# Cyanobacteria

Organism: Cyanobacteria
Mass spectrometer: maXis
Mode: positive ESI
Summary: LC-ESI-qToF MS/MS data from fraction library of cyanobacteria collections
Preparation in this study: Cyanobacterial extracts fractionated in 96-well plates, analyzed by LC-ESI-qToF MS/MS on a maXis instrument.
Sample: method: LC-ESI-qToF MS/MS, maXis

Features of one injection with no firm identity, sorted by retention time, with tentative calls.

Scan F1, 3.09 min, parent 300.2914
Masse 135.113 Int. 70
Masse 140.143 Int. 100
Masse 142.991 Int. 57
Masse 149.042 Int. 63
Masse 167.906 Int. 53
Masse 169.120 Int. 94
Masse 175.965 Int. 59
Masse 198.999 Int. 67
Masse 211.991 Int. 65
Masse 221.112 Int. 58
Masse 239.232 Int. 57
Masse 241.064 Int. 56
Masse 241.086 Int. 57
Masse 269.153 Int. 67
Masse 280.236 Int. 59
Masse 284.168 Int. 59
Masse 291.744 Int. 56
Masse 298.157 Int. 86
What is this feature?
Best ion formula, uncertain: C18H38NO2+.

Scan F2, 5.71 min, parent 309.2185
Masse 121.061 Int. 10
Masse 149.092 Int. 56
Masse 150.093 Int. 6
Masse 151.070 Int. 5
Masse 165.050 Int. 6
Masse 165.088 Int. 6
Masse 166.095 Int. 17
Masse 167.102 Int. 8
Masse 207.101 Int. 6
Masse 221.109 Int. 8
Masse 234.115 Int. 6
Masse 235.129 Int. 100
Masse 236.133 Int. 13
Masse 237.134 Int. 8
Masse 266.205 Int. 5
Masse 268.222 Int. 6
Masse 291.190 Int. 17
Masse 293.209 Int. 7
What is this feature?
Ion formula C20H30NaO+; adduct and structure open. This ion alone may not settle the call.

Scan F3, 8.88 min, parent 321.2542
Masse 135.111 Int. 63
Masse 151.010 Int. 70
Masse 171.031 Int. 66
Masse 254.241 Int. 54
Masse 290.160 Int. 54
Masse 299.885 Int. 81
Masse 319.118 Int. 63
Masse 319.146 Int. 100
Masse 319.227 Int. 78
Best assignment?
Best ion formula, uncertain: C19H33N2O2+.

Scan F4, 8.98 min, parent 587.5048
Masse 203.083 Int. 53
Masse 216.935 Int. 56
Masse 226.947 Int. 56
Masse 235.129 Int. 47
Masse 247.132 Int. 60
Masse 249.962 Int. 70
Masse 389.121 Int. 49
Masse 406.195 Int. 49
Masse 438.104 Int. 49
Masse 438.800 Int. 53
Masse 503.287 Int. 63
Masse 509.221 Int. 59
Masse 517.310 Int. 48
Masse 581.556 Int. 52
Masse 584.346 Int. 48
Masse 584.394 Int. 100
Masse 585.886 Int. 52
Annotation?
Ion formula C36H68NaO4+; adduct and structure open. This ion alone may not settle the call.

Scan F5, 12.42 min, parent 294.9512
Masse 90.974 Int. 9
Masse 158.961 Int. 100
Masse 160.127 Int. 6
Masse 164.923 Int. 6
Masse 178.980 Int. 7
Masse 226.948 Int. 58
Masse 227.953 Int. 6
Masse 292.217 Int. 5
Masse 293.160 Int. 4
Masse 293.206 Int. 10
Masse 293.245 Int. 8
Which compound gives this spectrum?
Reads as inorganic or metal-containing ion.
